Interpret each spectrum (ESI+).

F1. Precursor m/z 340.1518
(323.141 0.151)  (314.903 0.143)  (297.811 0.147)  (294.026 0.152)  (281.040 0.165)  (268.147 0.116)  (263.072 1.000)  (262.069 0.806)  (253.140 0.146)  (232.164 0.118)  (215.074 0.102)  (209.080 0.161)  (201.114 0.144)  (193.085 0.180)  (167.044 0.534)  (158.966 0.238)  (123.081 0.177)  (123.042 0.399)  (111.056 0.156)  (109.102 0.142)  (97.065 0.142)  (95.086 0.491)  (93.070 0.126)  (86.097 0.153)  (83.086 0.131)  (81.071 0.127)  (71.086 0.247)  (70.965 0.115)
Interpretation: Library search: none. Formula: undetermined. Low-mass fragments fit 123.081 C8H11O+, 111.056 C5H7N2O+, 109.102 C8H13+, 97.065 C6H9O+, 95.086 C7H11+, 93.070 C7H9+, 86.097 C5H12N+, 83.086 C6H11+, 71.086 C5H11+. Commonly read as 86.097 (leucine or isoleucine immonium), though other structures fit. tR 12.9 min.

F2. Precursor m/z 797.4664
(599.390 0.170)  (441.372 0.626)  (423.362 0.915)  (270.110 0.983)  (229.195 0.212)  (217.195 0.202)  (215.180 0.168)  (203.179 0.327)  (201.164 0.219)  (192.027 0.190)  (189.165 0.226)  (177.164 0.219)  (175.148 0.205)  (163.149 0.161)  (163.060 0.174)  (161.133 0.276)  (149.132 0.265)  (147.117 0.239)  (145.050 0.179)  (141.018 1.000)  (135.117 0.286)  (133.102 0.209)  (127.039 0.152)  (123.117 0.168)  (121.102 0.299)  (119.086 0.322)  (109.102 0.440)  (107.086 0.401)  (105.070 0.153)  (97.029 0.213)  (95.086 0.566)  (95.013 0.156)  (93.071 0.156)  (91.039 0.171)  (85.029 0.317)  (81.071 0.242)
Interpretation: [M+H]+ of C42H68O14; a weak lead is Soyasaponin III, CC1(C)CC(O)C2(C)CCC3(C)C(=CCC4C5(C)CCC(OC6OC(C(=O)O)C(O)C(O)C6OC6OC(CO)C(O)C(O)C6O)C(C)(CO)C5CCC43C)C2C1 or something close to it. tR 13.6 min.
Peak formulas, by exact mass: 441.372 C30H49O2+; 423.362 C30H47O+; 270.110 C13H18O6+•; 229.195 C17H25+; 217.195 C16H25+; 215.180 C16H23+; 203.179 C15H23+; 201.164 C15H21+; 189.165 C14H21+; 177.164 C13H21+; 175.148 C13H19+; 163.149 C12H19+; 163.060 C6H11O5+; 161.133 C12H17+; 149.132 C11H17+; 147.117 C11H15+; 145.050 C6H9O4+; 141.018 C6H5O4+; 135.117 C10H15+; 133.102 C10H13+; 127.039 C6H7O3+; 123.117 C9H15+; 121.102 C9H13+; 119.086 C9H11+; 109.102 C8H13+; 107.086 C8H11+; 105.070 C8H9+; 97.029 C5H5O2+; 95.086 C7H11+; 95.013 C5H3O2+; 93.071 C7H9+; 91.039 C3H7O3+; 85.029 C4H5O2+; 81.071 C6H9+
Structure candidates for C42H68O14 [M+H]+, most likely first: Soyasaponin III, CC1(C)CC(O)C2(C)CCC3(C)C(=CCC4C5(C)CCC(OC6OC(C(=O)O)C(O)C(O)C6OC6OC(CO)C(O)C(O)C6O)C(C)(CO)C5CCC43C)C2C1 29%; something else 71%

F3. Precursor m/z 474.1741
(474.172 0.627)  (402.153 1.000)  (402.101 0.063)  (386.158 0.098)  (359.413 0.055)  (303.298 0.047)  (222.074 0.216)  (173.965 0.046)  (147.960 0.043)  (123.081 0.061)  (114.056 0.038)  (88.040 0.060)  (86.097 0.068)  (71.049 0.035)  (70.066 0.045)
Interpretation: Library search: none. Candidate ion formulas, none certain: C22H29NNaO9+ 0.10. Low-mass fragments fit 123.081 C8H11O+, 88.040 C3H6NO2+, 86.097 C5H12N+. tR 13.0 min.

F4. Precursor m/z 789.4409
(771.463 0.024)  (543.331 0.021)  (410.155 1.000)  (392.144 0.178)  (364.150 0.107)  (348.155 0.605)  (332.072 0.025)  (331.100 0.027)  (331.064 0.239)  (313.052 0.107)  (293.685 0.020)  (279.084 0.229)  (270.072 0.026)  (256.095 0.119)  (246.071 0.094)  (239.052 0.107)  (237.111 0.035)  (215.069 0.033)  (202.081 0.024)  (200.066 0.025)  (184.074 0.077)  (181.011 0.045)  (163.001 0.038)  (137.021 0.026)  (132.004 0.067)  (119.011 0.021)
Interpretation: C41H66NaO13+; most likely C41H66O13 as [M+Na]+. No structure assigned. A better scan would help confirm this. tR 13.2 min.
Peak formulas, by exact mass: 410.155 C18H27NaO9+•; 392.144 C18H25NaO8+•; 364.150 C17H25NaO7+•; 348.155 C17H25NaO6+•; 331.064 C11H16NaO10+; 279.084 C12H16NaO6+; 256.095 C12H16O6+•; 239.052 C9H12NaO6+; 181.011 C6H6NaO5+

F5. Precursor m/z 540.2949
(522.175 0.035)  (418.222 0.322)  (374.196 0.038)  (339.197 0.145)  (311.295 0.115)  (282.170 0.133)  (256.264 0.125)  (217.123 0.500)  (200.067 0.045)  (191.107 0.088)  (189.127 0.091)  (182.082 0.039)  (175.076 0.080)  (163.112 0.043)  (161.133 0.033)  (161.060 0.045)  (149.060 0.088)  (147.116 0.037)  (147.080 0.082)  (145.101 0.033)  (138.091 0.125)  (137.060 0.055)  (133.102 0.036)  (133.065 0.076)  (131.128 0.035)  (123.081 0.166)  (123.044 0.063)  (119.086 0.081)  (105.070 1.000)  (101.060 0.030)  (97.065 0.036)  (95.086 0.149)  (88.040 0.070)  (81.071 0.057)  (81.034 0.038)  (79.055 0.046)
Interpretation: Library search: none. Candidate ion formulas, none certain: C31H42NO7+ 0.77. Assuming C31H42NO7+: peaks explained: 418.222 C23H32NO6+, 339.197 C22H27O3+, 282.170 C15H24NO4+, 256.264 C16H34NO+, 217.123 C14H17O2+, 191.107 C12H15O2+, 189.127 C13H17O+, 175.076 C11H11O2+, 163.112 C11H15O+, 161.060 C10H9O2+, 149.060 C9H9O2+, 147.080 C10H11O+, 138.091 C8H12NO+, 137.060 C8H9O2+, 133.065 C9H9O+, 123.081 C8H11O+, 123.044 C7H7O2+, 119.086 C9H11+, 105.070 C8H9+, 95.086 C7H11+, 88.040 C3H6NO2+, 81.071 C6H9+, 79.055 C6H7+. tR 13.2 min.

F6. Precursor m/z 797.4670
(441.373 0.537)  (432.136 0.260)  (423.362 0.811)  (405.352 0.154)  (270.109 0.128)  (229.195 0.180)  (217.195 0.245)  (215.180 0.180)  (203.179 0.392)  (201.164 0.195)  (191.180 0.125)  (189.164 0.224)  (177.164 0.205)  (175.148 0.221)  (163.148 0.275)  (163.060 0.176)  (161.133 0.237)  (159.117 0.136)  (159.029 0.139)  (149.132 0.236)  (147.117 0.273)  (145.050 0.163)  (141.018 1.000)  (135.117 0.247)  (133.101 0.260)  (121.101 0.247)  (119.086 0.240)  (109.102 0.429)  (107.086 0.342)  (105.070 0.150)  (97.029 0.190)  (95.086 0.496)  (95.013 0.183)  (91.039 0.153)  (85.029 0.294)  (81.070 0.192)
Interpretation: [M+H]+ of C42H68O14; a weak lead is Soyasaponin III, CC1(C)CC(O)C2(C)CCC3(C)C(=CCC4C5(C)CCC(OC6OC(C(=O)O)C(O)C(O)C6OC6OC(CO)C(O)C(O)C6O)C(C)(CO)C5CCC43C)C2C1 or something close to it. tR 13.2 min.
Peak formulas, by exact mass: 441.373 C30H49O2+; 423.362 C30H47O+; 405.352 C30H45+; 270.109 C13H18O6+•; 229.195 C17H25+; 217.195 C16H25+; 215.180 C16H23+; 203.179 C15H23+; 201.164 C15H21+; 191.180 C14H23+; 189.164 C14H21+; 177.164 C13H21+; 175.148 C13H19+; 163.148 C12H19+; 163.060 C6H11O5+; 161.133 C12H17+; 159.117 C12H15+; 159.029 C6H7O5+; 149.132 C11H17+; 147.117 C11H15+; 145.050 C6H9O4+; 141.018 C6H5O4+; 135.117 C10H15+; 133.101 C10H13+; 121.101 C9H13+; 119.086 C9H11+; 109.102 C8H13+; 107.086 C8H11+; 105.070 C8H9+; 97.029 C5H5O2+; 95.086 C7H11+; 95.013 C5H3O2+; 91.039 C3H7O3+; 85.029 C4H5O2+; 81.070 C6H9+
Structure candidates for C42H68O14 [M+H]+, most likely first: Soyasaponin III, CC1(C)CC(O)C2(C)CCC3(C)C(=CCC4C5(C)CCC(OC6OC(C(=O)O)C(O)C(O)C6OC6OC(CO)C(O)C(O)C6O)C(C)(CO)C5CCC43C)C2C1 29%; something else 71%

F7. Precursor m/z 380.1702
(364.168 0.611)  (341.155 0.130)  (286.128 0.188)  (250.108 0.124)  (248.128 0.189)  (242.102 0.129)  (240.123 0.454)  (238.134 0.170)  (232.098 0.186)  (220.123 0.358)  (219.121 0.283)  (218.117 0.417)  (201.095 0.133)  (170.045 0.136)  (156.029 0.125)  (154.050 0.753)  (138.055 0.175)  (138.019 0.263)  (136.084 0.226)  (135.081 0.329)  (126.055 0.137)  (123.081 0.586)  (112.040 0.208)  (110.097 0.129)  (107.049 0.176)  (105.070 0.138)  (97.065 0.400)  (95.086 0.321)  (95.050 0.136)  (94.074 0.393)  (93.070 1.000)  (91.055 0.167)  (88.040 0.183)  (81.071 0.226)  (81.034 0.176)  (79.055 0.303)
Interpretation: C19H26NO7+; most likely C19H25NO7 as [M+H]+. No structure assigned. tR 13.8 min.
Peak formulas, by exact mass: 286.128 C13H20NO6+ (C6H6O lost); 250.108 C13H16NO4+; 248.128 C14H18NO3+; 242.102 C11H16NO5+; 240.123 C12H18NO4+; 218.117 C13H16NO2+; 170.045 C7H8NO4+; 156.029 C6H6NO4+; 154.050 C7H8NO3+; 138.055 C7H8NO2+; 138.019 C6H4NO3+; 135.081 C9H11O+; 126.055 C6H8NO2+; 123.081 C8H11O+; 112.040 C5H6NO2+; 110.097 C7H12N+; 107.049 C7H7O+; 105.070 C8H9+; 97.065 C6H9O+; 95.086 C7H11+; 95.050 C6H7O+; 93.070 C7H9+; 91.055 C7H7+; 88.040 C3H6NO2+; 81.071 C6H9+; 81.034 C5H5O+; 79.055 C6H7+

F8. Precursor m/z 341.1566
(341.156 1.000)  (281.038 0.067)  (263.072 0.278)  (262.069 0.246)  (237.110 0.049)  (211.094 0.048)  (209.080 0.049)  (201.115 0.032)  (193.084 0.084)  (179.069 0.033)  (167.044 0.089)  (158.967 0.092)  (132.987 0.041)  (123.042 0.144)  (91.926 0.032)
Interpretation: Best ion formula, uncertain: C15H26NaO7+. A better scan would help confirm this. tR 13.6 min.

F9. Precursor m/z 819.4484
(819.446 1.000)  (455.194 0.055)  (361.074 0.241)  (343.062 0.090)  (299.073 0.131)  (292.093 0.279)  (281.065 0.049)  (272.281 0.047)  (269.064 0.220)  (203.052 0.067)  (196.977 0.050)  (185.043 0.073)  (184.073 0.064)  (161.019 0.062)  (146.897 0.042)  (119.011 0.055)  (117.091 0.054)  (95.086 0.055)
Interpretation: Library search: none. Formula: undetermined. Low-mass fragments fit 117.091 C6H13O2+, 95.086 C7H11+. tR 13.6 min.

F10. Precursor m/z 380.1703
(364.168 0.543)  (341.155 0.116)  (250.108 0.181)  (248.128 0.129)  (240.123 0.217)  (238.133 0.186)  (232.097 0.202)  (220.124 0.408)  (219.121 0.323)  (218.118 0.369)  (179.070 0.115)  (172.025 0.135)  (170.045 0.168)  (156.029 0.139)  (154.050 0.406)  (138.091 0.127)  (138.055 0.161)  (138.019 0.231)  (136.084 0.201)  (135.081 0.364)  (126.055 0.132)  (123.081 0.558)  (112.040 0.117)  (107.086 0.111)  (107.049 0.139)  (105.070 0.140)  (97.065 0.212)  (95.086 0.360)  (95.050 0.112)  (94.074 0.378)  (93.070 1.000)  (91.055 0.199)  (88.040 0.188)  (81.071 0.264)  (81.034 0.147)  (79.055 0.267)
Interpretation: C19H26NO7+; most likely C19H25NO7 as [M+H]+. No structure assigned. tR 13.4 min.
Peak formulas, by exact mass: 250.108 C13H16NO4+; 248.128 C14H18NO3+; 240.123 C12H18NO4+; 232.097 C13H14NO3+; 218.118 C13H16NO2+; 179.070 C10H11O3+; 172.025 C6H6NO5+; 170.045 C7H8NO4+; 156.029 C6H6NO4+; 154.050 C7H8NO3+; 138.091 C8H12NO+; 138.055 C7H8NO2+; 138.019 C6H4NO3+; 135.081 C9H11O+; 126.055 C6H8NO2+; 123.081 C8H11O+; 112.040 C5H6NO2+; 107.086 C8H11+; 107.049 C7H7O+; 105.070 C8H9+; 97.065 C6H9O+; 95.086 C7H11+; 95.050 C6H7O+; 93.070 C7H9+; 91.055 C7H7+; 88.040 C3H6NO2+; 81.071 C6H9+; 81.034 C5H5O+; 79.055 C6H7+

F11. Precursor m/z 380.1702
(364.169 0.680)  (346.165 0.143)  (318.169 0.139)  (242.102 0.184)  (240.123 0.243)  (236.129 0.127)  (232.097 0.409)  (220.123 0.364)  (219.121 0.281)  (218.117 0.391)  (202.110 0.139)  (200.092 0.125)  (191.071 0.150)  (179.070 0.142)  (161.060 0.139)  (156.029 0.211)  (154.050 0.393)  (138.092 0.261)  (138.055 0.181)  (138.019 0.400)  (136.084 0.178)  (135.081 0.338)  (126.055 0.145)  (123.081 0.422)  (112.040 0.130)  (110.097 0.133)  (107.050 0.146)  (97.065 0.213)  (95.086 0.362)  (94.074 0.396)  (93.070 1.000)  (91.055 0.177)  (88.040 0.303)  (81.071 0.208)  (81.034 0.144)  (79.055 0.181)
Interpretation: C19H26NO7+; most likely C19H25NO7 as [M+H]+. No structure assigned. tR 12.9 min.
Peak formulas, by exact mass: 242.102 C11H16NO5+; 240.123 C12H18NO4+; 236.129 C13H18NO3+; 232.097 C13H14NO3+; 218.117 C13H16NO2+; 200.092 C9H14NO4+; 191.071 C11H11O3+; 179.070 C10H11O3+; 161.060 C10H9O2+; 156.029 C6H6NO4+; 154.050 C7H8NO3+; 138.092 C8H12NO+; 138.055 C7H8NO2+; 138.019 C6H4NO3+; 135.081 C9H11O+; 126.055 C6H8NO2+; 123.081 C8H11O+; 112.040 C5H6NO2+; 110.097 C7H12N+; 107.050 C7H7O+; 97.065 C6H9O+; 95.086 C7H11+; 93.070 C7H9+; 91.055 C7H7+; 88.040 C3H6NO2+; 81.071 C6H9+; 81.034 C5H5O+; 79.055 C6H7+

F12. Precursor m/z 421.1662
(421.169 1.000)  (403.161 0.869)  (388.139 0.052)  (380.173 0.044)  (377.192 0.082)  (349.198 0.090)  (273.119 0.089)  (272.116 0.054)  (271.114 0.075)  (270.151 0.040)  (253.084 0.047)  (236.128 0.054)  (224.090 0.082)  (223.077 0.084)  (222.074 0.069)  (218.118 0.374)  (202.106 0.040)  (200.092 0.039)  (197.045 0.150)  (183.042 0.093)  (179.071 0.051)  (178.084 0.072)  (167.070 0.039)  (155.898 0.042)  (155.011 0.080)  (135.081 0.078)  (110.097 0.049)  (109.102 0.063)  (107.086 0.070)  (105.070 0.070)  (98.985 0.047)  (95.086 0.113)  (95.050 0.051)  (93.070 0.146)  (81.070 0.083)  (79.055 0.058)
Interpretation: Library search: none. Formula: undetermined. Low-mass fragments fit 135.081 C9H11O+, 110.097 C7H12N+, 109.102 C8H13+, 107.086 C8H11+, 105.070 C8H9+, 95.086 C7H11+, 95.050 C6H7O+, 93.070 C7H9+, 81.070 C6H9+, 79.055 C6H7+. tR 13.8 min.

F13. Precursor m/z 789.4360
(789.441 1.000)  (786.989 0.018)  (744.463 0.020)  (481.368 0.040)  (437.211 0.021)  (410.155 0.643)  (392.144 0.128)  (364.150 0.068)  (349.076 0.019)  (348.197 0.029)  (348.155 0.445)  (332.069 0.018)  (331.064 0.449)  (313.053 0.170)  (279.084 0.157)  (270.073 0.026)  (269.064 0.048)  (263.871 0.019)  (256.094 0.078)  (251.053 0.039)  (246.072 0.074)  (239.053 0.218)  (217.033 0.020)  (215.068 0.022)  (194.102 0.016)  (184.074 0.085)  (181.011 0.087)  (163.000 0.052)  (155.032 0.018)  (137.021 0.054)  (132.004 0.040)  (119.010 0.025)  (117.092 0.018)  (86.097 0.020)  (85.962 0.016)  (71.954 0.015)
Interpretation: Best ion formula, uncertain: C41H66NaO13+. A better scan would help confirm this. tR 13.1 min.
Peak formulas, by exact mass: 789.441 C41H66NaO13+ precursor; 410.155 C18H27NaO9+•; 392.144 C18H25NaO8+•; 364.150 C17H25NaO7+•; 348.155 C17H25NaO6+•; 331.064 C11H16NaO10+; 313.053 C11H14NaO9+; 279.084 C12H16NaO6+; 269.064 C10H14NaO7+; 256.094 C12H16O6+•; 251.053 C10H12NaO6+; 239.053 C9H12NaO6+; 184.074 C9H12O4+•; 181.011 C6H6NaO5+; 163.000 C6H4NaO4+; 137.021 C5H6NaO3+

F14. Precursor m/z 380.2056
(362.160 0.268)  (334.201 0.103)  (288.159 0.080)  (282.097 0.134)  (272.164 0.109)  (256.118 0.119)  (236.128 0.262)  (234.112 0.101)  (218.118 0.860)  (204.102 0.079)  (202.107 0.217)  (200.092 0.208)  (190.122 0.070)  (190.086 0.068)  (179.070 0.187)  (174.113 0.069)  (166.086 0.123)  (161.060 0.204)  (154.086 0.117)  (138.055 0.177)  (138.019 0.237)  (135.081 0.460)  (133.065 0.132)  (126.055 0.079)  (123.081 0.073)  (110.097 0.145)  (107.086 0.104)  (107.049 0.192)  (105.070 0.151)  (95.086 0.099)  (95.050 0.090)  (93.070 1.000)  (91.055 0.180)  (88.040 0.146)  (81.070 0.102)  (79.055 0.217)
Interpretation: Best ion formula, uncertain: C20H30NO6+. A better scan would help confirm this. tR 13.6 min.
Peak formulas, by exact mass: 334.201 C19H28NO4+ (CH2O2 lost); 288.159 C17H22NO3+ (C3H8O3 lost); 282.097 C13H16NO6+ (C7H14 lost); 272.164 C17H22NO2+; 256.118 C12H18NO5+; 236.128 C13H18NO3+; 234.112 C13H16NO3+; 218.118 C13H16NO2+; 204.102 C12H14NO2+; 202.107 C9H16NO4+; 200.092 C9H14NO4+; 190.122 C12H16NO+; 190.086 C11H12NO2+; 179.070 C10H11O3+; 174.113 C8H16NO3+; 166.086 C9H12NO2+; 161.060 C10H9O2+; 154.086 C8H12NO2+; 138.055 C7H8NO2+; 138.019 C6H4NO3+; 135.081 C9H11O+; 133.065 C9H9O+; 126.055 C6H8NO2+; 123.081 C8H11O+; 110.097 C7H12N+; 107.086 C8H11+; 107.049 C7H7O+; 105.070 C8H9+; 95.086 C7H11+; 95.050 C6H7O+; 93.070 C7H9+; 91.055 C7H7+; 88.040 C3H6NO2+; 81.070 C6H9+; 79.055 C6H7+

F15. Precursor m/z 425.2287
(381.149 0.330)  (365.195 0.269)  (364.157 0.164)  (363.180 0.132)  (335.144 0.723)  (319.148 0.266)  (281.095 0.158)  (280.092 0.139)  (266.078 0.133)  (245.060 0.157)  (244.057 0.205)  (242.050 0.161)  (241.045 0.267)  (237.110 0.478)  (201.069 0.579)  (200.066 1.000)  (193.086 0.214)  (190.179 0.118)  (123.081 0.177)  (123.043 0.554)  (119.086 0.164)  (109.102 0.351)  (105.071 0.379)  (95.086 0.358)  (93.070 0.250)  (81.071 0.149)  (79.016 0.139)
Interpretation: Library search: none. Formula: undetermined. Low-mass fragments fit 119.086 C9H11+, 105.071 C8H9+, 93.070 C7H9+. tR 13.0 min.

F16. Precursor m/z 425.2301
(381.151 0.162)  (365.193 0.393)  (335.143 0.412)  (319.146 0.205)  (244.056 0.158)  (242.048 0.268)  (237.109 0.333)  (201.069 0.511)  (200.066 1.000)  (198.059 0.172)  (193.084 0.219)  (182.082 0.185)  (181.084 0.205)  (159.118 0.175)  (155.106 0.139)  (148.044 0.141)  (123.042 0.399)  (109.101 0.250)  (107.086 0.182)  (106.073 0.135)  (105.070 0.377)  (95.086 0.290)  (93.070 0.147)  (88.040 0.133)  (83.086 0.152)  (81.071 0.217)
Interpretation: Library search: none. Formula: undetermined. Low-mass fragments fit 159.118 C12H15+, 109.101 C8H13+, 107.086 C8H11+, 105.070 C8H9+, 95.086 C7H11+, 93.070 C7H9+, 88.040 C3H6NO2+, 83.086 C6H11+, 81.071 C6H9+. tR 13.0 min.

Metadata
MS platform: Q Exactive
Run type: medium control
Extract: PBS
Medium: SY
Project: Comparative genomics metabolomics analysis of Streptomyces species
